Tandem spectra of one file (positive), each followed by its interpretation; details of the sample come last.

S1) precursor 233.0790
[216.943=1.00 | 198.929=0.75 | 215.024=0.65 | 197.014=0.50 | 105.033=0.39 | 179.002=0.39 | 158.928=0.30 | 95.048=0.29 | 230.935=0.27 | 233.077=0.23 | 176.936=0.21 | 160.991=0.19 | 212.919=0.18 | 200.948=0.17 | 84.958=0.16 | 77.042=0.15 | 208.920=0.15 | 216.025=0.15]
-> Likely inorganic or metal-containing ion. A better scan would help confirm this. Estimated probability 0.78. It comes off at 2 s.

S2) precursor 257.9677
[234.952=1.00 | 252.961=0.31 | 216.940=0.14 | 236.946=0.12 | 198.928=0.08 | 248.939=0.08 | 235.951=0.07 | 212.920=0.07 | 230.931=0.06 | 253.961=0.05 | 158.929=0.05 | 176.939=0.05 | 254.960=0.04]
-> Likely inorganic or metal-containing ion. Estimated probability 0.80. It comes off at 6 s.

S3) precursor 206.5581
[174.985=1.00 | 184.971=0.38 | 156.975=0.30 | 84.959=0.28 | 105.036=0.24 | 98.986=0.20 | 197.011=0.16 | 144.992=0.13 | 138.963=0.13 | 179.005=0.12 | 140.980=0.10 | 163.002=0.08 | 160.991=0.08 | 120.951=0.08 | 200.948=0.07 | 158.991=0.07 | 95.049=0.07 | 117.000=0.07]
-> Likely inorganic or metal-containing ion. Estimated probability 0.80. It comes off at 8 s.

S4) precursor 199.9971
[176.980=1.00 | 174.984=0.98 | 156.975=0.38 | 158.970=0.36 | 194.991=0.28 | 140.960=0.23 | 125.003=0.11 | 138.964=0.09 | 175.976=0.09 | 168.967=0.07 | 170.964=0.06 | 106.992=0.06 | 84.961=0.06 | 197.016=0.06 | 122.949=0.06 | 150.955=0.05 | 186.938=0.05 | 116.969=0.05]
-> Likely inorganic or metal-containing ion. Estimated probability 0.80. It comes off at 8 s.

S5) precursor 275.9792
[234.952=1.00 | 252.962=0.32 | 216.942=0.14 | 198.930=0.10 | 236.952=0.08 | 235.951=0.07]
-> Likely inorganic or metal-containing ion. Estimated probability 0.80. It comes off at 11 s.

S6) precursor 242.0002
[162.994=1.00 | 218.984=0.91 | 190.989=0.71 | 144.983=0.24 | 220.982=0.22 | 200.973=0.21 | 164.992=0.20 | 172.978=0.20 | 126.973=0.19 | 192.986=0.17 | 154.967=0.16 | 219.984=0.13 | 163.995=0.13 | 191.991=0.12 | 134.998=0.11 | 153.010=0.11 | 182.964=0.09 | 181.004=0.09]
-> Likely inorganic or metal-containing ion. Estimated probability 0.80. It comes off at 13 s.

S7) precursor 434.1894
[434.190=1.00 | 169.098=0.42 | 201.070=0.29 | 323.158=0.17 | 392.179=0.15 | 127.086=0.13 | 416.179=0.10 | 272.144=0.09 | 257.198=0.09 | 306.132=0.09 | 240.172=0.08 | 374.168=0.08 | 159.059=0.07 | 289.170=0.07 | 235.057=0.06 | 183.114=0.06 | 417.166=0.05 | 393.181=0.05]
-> Ion C17H32N5O4S2+, likely [M+H]+ of C17H31N5O4S2; structure open. Class: Carboxylic acids and derivatives. Estimated probability 0.84. It comes off at 25 s.
Peaks:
  159.059 C6H11N2OS+
  169.098 C8H13N2O2+
  183.114 C9H15N2O2+
  240.172 C12H22N3O2+
  374.168 C15H28N5O2S2+ (C2H4O2 lost)
  392.179 C15H30N5O3S2+ (C2H2O lost)
  416.179 C17H30N5O3S2+ (H2O lost)
  417.166 C17H29N4O4S2+ (NH3 lost)
  434.190 C17H32N5O4S2+ (precursor)

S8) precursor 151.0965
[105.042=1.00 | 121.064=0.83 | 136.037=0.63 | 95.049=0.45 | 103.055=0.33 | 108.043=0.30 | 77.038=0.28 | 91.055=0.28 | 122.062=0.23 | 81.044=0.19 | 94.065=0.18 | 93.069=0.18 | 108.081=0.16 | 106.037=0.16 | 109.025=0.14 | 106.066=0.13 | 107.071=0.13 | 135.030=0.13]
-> Ion formula probably C6H15O4+. A better scan would help confirm this. Some main peaks are unassigned, so the spectrum may be mixed. It comes off at 26 s.

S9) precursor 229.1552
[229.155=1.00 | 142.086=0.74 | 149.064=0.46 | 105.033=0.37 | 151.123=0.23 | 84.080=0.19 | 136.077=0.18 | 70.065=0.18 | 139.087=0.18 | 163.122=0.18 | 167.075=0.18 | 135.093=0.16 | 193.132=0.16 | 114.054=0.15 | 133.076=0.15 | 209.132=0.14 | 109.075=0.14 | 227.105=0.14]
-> Ion C11H21N2O3+, likely [M+H]+ of C11H20N2O3; structure open. A better scan would help confirm this. Estimated probability 0.75. It comes off at 26 s.
Peaks:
  70.065 C4H8N+
  84.080 C5H10N+
  105.033 C7H5O+
  114.054 C5H8NO2+
  133.076 C8H9N2+ (C3H12O3 lost)
  135.093 C8H11N2+ (C3H10O3 lost)
  136.077 C8H10NO+ (C3H11NO2 lost)
  139.087 C7H11N2O+ (C4H10O2 lost)
  142.086 C7H12NO2+ (C4H9NO lost)
  151.123 C9H15N2+ (C2H6O3 lost)
  229.155 C11H21N2O3+ (precursor)

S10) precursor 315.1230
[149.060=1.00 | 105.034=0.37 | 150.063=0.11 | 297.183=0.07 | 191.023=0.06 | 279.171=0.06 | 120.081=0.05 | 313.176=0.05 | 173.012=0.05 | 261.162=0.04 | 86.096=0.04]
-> [M+H]+ of C18H18O5, probably Diethylene glycol dibenzoate, O=C(OCCOCCOC(=O)c1ccccc1)c1ccccc1. A better scan would help confirm this. Estimated probability 0.73. It comes off at 29 s.
Peaks:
  105.034 C7H5O+ benzoyl
  149.060 C9H9O2+ (*CCOC(=O)c1ccccc1)
Candidates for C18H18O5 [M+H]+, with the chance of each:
  Diethylene glycol dibenzoate, O=C(OCCOCCOC(=O)c1ccccc1)c1ccccc1: 0.73
  not listed: 0.27

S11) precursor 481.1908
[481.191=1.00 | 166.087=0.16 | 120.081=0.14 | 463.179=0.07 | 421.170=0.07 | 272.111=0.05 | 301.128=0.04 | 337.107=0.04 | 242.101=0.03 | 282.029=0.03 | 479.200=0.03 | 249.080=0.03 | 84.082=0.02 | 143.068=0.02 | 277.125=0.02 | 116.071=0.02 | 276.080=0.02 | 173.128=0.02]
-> Neutral losses: H2O to 463.179, C2H4O2 to 421.170, C6H12O6 to 301.128. Fragments with one fitting formula: 116.071 C5H10NO2+, 84.082 C5H10N+. It comes off at 31 s.

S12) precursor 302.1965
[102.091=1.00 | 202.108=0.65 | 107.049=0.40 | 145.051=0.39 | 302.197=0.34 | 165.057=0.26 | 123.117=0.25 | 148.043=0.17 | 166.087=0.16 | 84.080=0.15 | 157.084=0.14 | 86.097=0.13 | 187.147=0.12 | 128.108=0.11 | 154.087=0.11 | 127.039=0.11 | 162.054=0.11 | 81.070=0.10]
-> Ion formula probably C15H28NO5+. Estimated probability 0.52. It comes off at 36 s.
Peaks:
  81.070 C6H9+
  84.080 C5H10N+
  86.097 C5H12N+
  102.091 C5H12NO+
  107.049 C7H7O+
  123.117 C9H15+
  127.039 C6H7O3+
  128.108 C7H14NO+
  145.051 C6H9O4+
  154.087 C8H12NO2+
  165.057 C9H9O3+
  166.087 C9H12NO2+
  202.108 C9H16NO4+
  302.197 C15H28NO5+ (precursor)
Candidates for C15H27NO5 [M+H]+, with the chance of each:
  CCON1C(C)(C)CC(OC(=O)CCC(=O)O)CC1(C)C: 0.14
  CC1(C)CC(OC(=O)CCC(=O)O)CC(C)(C)N1CCO: 0.04
  not listed: 0.82

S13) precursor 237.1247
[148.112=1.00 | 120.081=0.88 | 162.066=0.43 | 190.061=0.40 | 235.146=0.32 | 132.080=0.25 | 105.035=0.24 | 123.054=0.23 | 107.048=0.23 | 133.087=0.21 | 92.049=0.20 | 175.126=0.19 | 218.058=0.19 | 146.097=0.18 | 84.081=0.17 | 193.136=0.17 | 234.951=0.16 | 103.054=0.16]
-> Ion formula probably C12H17N2O3+. Estimated probability 0.53. It comes off at 40 s.
Peaks:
  84.081 C5H10N+
  92.049 C6H6N+
  103.054 C8H7+
  105.035 C7H5O+
  107.048 C2H7N2O3+
  120.081 C8H10N+
  146.097 C10H12N+ (C2H5NO3 lost)
  148.112 C10H14N+ (C2H3NO3 lost)
  175.126 C11H15N2+ (CH2O3 lost)
  193.136 C11H17N2O+ (CO2 lost)

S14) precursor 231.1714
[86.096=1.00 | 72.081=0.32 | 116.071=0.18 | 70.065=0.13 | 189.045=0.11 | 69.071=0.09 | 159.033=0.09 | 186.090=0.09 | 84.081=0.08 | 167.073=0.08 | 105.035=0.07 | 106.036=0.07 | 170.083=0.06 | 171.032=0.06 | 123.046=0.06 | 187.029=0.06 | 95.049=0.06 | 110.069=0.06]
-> Ion C11H23N2O3+, likely [M+H]+ of C11H22N2O3; structure open. Class: Carboxylic acids and derivatives. Estimated probability 0.80. It comes off at 46 s.
Peaks:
  69.071 C5H9+
  70.065 C4H8N+
  72.081 C4H10N+
  84.081 C5H10N+
  86.096 C5H12N+
  95.049 C6H7O+
  105.035 C7H5O+
  116.071 C5H10NO2+
  123.046 C7H7O2+
Candidates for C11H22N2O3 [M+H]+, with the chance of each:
  Leucylvaline, CC(C)CC(N)C(=O)NC(C(=O)O)C(C)C: 0.08
  Valylleucine, CC(C)CC(NC(=O)C(N)C(C)C)C(=O)O: 0.03
  not listed: 0.89

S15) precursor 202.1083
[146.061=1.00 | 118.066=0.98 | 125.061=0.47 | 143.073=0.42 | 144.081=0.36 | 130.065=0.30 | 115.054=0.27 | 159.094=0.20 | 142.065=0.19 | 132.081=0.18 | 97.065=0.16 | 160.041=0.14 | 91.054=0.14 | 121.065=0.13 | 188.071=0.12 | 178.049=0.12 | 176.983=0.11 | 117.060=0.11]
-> Tentative formulas, best first: C9H16NO4+ 0.63. Under C9H16NO4+: fragment formulas: 143.073 C7H11O3+, 130.065 C9H8N+, 125.061 C7H9O2+, 121.065 C8H9O+, 118.066 C8H8N+, 97.065 C6H9O+, 91.054 C7H7+. It comes off at 50 s.

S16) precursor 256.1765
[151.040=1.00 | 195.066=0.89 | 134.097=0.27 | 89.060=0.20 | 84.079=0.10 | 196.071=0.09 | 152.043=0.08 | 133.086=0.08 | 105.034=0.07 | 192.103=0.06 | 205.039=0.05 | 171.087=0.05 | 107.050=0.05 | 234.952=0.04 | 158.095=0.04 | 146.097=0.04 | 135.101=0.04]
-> Ion formula probably C10H26NO6+. A better scan would help confirm this. Some main peaks are unassigned, so the spectrum may be mixed. It comes off at 54 s.

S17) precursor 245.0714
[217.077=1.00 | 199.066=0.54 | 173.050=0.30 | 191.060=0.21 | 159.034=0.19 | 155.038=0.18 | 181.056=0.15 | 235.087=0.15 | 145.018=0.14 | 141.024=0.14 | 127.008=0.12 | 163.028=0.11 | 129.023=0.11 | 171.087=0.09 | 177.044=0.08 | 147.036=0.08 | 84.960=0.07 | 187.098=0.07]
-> Likely metal adduct ion. A better scan would help confirm this. Estimated probability 0.80. It comes off at 58 s.

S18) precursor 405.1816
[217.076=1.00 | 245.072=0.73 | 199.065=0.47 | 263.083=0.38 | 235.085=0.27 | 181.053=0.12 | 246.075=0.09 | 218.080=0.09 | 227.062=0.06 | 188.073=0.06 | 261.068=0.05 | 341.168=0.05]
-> Tentative formulas, best first: C24H25N2O4+ 0.80; C16H29N4O6S+ 0.12. The first would be C24H24N2O4 as [M+H]+. Under C24H25N2O4+: fragments: 341.168 C23H21N2O+, 263.083 C16H11N2O2+, 261.068 C16H9N2O2+, 245.072 C16H9N2O+, 217.076 C15H9N2+, 188.073 C11H10NO2+. It comes off at 59 s.

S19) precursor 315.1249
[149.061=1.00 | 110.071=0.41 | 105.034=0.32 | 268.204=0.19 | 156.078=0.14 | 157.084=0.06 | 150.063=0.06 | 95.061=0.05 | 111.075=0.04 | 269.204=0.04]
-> [M+H]+ of C18H18O5, probably Diethylene glycol dibenzoate, O=C(OCCOCCOC(=O)c1ccccc1)c1ccccc1. A better scan would help confirm this. Estimated probability 0.73. It comes off at 67 s.
Peaks:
  105.034 C7H5O+ benzoyl
  149.061 C9H9O2+ (*CCOC(=O)c1ccccc1)
Candidates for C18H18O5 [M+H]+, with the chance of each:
  Diethylene glycol dibenzoate, O=C(OCCOCCOC(=O)c1ccccc1)c1ccccc1: 0.73
  not listed: 0.27

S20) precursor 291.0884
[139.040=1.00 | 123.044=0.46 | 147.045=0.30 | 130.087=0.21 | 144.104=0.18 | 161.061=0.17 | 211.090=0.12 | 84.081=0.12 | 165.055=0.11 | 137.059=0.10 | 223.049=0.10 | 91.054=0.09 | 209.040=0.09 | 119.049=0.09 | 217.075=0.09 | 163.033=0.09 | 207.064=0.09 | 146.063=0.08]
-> Fragments with one fitting formula: 84.081 C5H10N+. Tentative formulas, best first: C14H16N2O3P+ 0.13. It comes off at 70 s.

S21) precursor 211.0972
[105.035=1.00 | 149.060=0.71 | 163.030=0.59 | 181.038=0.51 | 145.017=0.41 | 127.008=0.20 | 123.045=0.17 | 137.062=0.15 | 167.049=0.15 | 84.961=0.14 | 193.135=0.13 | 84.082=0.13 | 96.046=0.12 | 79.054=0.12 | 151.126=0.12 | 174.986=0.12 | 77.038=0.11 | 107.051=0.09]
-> Neutral losses: C5H8O4 to 79.054. It comes off at 70 s.

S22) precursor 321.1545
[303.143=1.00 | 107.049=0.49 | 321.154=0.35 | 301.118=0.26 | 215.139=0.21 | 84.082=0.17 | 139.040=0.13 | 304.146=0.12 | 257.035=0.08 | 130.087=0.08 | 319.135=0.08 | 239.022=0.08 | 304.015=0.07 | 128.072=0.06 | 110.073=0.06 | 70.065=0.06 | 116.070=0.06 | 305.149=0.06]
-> Neutral losses: H2O to 303.143. Fragments with one fitting formula: 116.070 C5H10NO2+, 84.082 C5H10N+, 70.065 C4H8N+. Commonly read as 84.082 (lysine or pipecolate immonium), though other structures fit. Tentative formulas, best first: C13H22N4NaO4+ 0.13. It comes off at 75 s.

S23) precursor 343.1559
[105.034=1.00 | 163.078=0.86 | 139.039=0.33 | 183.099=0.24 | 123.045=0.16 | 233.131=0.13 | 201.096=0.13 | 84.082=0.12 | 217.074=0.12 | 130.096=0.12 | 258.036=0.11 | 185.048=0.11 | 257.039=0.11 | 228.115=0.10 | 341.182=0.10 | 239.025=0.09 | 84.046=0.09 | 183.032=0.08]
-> Fragments with one fitting formula: 84.082 C5H10N+, 84.046 C4H6NO+. It comes off at 79 s.

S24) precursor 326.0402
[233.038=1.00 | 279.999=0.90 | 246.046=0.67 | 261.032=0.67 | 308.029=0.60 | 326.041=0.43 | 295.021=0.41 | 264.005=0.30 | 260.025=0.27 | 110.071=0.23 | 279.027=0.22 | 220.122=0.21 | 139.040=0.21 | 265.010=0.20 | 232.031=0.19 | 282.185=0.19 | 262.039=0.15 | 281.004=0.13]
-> [M+H]+ of C11H11N5O3S2, probably Urothion, CSc1c(C(O)CO)sc2nc3nc(N)[nH]c(=O)c3nc12. Estimated probability 0.77. It comes off at 79 s.
Peaks:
  110.071 C5H8N3+
  139.040 C7H7O3+
  232.031 C9H6N5OS+ (C2H6O2S lost)
  246.046 C10H8N5OS+ (CH4O2S lost)
  260.025 C10H6N5O2S+ (CH6OS lost)
  262.039 C10H8N5O2S+ (CH4OS lost)
  264.005 C9H6N5OS2+ (*c1sc2nc3nc(N)[nH]c(=O)c3nc2c1SC)
  279.999 C9H6N5O2S2+ (C2H6O lost)
  308.029 C11H10N5O2S2+ (H2O lost)
  326.041 C11H12N5O3S2+ (precursor)
Candidates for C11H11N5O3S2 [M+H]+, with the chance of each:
  Urothion, CSc1c(C(O)CO)sc2nc3nc(N)[nH]c(=O)c3nc12: 0.77
  not listed: 0.23

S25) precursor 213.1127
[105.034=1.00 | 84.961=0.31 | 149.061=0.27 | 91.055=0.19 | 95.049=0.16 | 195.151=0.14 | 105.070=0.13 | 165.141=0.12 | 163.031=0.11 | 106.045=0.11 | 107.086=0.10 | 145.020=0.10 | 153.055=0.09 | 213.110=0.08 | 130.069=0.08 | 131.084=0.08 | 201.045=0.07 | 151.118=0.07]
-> Ion formula probably C11H17O4+. Estimated probability 0.55. It comes off at 80 s.
Peaks:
  91.055 C7H7+
  95.049 C6H7O+
  105.034 C7H5O+
  105.070 C8H9+
  107.086 C8H11+
  149.061 C9H9O2+ (C2H8O2 lost)
  153.055 C8H9O3+ (C3H8O lost)

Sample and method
Sample origin: Homo sapiens
Instrument: impact
Study design: Fecal metabolomics of children and adolescents with type 1 diabetes compared with healthy controls. Stool extracts were analysed by untargeted LC-MS/MS, with solvent, resuspension and no-injection blanks and standard mixes as controls.
Extract: methanol-water (1:1)
Method: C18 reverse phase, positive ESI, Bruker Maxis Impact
Clinical group: type 1 diabetes
Material: feces
Title: SEED Grants - - Fecal
